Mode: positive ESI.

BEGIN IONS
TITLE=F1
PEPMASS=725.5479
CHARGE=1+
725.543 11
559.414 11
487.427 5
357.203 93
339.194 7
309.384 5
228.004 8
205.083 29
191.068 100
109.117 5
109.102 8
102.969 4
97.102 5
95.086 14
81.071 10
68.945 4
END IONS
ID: By mass alone: 109.102 C8H13+, 95.086 C7H11+, 81.071 C6H9+. Formula: undetermined. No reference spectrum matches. It comes off at 22.3 min.

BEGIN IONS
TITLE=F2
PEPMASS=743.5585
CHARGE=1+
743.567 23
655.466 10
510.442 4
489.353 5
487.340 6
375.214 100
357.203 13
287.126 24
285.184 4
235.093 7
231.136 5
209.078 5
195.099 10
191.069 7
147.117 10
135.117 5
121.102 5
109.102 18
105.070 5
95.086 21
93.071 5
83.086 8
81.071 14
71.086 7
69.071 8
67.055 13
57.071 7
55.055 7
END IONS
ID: Best ion formula, uncertain: C47H76NaO5+. It comes off at 21.5 min.

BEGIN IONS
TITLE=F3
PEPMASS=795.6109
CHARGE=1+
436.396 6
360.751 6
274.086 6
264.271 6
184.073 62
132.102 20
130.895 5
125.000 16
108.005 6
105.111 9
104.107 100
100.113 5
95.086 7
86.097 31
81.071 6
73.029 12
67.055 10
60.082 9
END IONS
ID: By mass alone: 104.107 C5H14NO+, 95.086 C7H11+. Commonly read as 104.107 (choline), though other structures fit. Formula: undetermined. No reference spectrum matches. It comes off at 22.3 min.

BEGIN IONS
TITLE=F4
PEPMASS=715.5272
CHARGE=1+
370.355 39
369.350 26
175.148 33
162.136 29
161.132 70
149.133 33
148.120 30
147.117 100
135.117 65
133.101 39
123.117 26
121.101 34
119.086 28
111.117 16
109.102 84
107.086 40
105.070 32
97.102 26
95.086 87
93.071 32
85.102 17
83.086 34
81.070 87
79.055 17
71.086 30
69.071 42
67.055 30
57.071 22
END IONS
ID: By mass alone: 123.117 C9H15+, 121.101 C9H13+, 111.117 C8H15+, 109.102 C8H13+, 107.086 C8H11+, 105.070 C8H9+, 97.102 C7H13+, 95.086 C7H11+, 93.071 C7H9+, 85.102 C6H13+, 83.086 C6H11+, 81.070 C6H9+, 79.055 C6H7+, 71.086 C5H11+, 69.071 C5H9+. Formula: undetermined. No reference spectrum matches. It comes off at 22.4 min.

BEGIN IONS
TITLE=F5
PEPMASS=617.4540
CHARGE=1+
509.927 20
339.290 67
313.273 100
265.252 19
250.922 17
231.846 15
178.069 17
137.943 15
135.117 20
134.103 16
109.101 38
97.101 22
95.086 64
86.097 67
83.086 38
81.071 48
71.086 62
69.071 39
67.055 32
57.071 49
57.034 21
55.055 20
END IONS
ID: By mass alone: 135.117 C10H15+, 109.101 C8H13+, 97.101 C7H13+, 95.086 C7H11+, 86.097 C5H12N+, 83.086 C6H11+, 71.086 C5H11+. Commonly read as 86.097 (leucine or isoleucine immonium), though other structures fit. Formula: undetermined. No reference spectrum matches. It comes off at 22.0 min.

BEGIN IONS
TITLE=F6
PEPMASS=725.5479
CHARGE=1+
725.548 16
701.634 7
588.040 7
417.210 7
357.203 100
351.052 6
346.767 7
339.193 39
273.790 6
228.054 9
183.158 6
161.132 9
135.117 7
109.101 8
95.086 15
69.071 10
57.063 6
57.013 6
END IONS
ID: By mass alone: 109.101 C8H13+, 95.086 C7H11+, 69.071 C5H9+. Formula: undetermined. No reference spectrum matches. It comes off at 21.6 min.

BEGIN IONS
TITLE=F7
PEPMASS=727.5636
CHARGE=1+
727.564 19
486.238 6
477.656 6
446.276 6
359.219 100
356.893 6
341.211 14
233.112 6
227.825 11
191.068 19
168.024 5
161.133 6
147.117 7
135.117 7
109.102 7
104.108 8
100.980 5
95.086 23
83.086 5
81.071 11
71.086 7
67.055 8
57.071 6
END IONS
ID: Best ion formula, uncertain: C47H76NaO4+. It comes off at 22.6 min.

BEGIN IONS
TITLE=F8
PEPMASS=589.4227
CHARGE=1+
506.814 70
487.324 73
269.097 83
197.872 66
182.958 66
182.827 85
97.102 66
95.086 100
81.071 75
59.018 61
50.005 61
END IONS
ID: Best ion formula, uncertain: C32H62O7P+. A better scan would help confirm this. It comes off at 22.1 min.

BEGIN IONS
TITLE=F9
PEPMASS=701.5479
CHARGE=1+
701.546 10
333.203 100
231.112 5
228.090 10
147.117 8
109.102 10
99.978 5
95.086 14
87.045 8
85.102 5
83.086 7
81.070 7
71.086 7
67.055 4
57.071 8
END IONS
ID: Best ion formula, uncertain: C45H74NaO4+. It comes off at 21.6 min.

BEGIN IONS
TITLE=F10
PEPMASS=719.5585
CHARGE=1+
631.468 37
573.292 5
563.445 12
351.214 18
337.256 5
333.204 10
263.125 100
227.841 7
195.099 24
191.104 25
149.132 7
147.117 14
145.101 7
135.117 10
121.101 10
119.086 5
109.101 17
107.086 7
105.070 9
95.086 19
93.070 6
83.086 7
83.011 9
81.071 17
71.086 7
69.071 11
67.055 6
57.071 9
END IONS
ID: Best ion formula, uncertain: C45H76NaO5+. It comes off at 22.4 min.

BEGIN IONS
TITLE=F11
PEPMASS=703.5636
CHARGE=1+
703.558 27
440.233 4
369.350 7
335.219 100
298.825 5
184.073 9
175.149 6 C13H19+
161.132 11 C12H17+
149.829 6
149.132 7 C11H17+
147.117 16 C11H15+
135.117 10 C10H15+
119.085 5 C9H11+
109.101 17 C8H13+
107.086 5 C8H11+
105.070 6 C8H9+
95.086 23 C7H11+
93.070 9 C7H9+
89.060 5
85.102 5 C6H13+
83.086 7 C6H11+
81.946 4
81.071 23 C6H9+
79.055 5 C6H7+
71.086 8 C5H11+
69.071 6 C5H9+
67.055 8 C5H7+
57.071 8 C4H9+
END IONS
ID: Best ion formula, uncertain: C45H76NaO4+. Estimated probability 0.81. It comes off at 22.0 min.

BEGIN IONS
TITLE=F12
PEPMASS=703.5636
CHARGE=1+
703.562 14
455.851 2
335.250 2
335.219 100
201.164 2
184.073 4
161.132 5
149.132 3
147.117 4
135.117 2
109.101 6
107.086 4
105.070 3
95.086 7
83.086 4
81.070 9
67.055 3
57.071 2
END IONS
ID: Best ion formula, uncertain: C45H76NaO4+. It comes off at 22.4 min.

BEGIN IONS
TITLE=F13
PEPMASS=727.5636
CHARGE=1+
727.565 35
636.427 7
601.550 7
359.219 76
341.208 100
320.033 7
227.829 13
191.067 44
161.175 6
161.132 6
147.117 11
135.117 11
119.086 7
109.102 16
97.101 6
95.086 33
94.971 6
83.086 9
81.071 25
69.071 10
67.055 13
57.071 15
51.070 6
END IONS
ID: Best ion formula, uncertain: C47H76NaO4+. It comes off at 21.9 min.

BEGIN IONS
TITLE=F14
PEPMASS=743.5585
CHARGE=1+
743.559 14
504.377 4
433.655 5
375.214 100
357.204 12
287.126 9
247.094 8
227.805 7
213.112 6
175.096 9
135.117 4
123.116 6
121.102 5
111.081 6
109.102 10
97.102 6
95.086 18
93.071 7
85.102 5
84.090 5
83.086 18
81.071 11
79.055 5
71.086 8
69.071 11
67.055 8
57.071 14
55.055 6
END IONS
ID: By mass alone: 111.081 C7H11O+, 109.102 C8H13+, 97.102 C7H13+, 95.086 C7H11+, 93.071 C7H9+, 83.086 C6H11+, 81.071 C6H9+, 79.055 C6H7+. Formula: undetermined. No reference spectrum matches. It comes off at 22.0 min.

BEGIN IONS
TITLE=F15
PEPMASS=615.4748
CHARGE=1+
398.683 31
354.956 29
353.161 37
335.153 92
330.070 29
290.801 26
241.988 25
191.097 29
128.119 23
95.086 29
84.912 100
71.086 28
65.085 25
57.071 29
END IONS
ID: By mass alone: 128.119 C6H14N3+, 95.086 C7H11+, 71.086 C5H11+. Formula: undetermined. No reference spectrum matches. It comes off at 21.8 min.

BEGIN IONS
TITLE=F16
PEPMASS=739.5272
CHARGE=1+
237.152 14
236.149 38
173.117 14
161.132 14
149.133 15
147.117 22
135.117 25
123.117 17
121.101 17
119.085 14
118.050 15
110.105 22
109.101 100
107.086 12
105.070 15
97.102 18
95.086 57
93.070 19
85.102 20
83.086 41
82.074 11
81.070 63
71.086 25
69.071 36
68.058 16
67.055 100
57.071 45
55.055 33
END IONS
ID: By mass alone: 149.133 C11H17+, 123.117 C9H15+, 121.101 C9H13+, 118.050 C4H8NO3+, 109.101 C8H13+, 107.086 C8H11+, 105.070 C8H9+, 97.102 C7H13+, 95.086 C7H11+, 93.070 C7H9+, 85.102 C6H13+, 83.086 C6H11+, 81.070 C6H9+, 71.086 C5H11+, 67.055 C5H7+. Formula: undetermined. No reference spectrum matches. It comes off at 21.6 min.

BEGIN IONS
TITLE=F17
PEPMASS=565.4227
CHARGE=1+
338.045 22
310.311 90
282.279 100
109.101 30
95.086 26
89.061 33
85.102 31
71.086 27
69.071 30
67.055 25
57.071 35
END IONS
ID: By mass alone: 109.101 C8H13+, 95.086 C7H11+, 85.102 C6H13+, 71.086 C5H11+. Formula: undetermined. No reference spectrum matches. It comes off at 22.1 min.

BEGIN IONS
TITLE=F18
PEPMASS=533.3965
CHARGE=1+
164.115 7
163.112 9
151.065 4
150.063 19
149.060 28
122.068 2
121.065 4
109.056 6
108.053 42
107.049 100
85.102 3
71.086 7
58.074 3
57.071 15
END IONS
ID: By mass alone: 107.049 C7H7O+, 71.086 C5H11+. Formula: undetermined. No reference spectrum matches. It comes off at 21.6 min.

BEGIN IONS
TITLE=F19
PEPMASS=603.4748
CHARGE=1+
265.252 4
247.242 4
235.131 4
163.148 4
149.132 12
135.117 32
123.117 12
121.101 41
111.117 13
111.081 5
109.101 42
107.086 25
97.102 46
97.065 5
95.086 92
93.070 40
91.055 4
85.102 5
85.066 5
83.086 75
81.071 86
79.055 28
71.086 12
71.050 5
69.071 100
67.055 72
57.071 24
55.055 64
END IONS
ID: By mass alone: 123.117 C9H15+, 121.101 C9H13+, 111.117 C8H15+, 109.101 C8H13+, 107.086 C8H11+, 97.102 C7H13+, 95.086 C7H11+, 93.070 C7H9+, 85.102 C6H13+, 83.086 C6H11+, 81.071 C6H9+, 79.055 C6H7+, 71.086 C5H11+, 69.071 C5H9+. Formula: undetermined. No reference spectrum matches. It comes off at 22.0 min.

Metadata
Sample origin: Homo sapiens
Instrument: Q Exactive Plus
Sample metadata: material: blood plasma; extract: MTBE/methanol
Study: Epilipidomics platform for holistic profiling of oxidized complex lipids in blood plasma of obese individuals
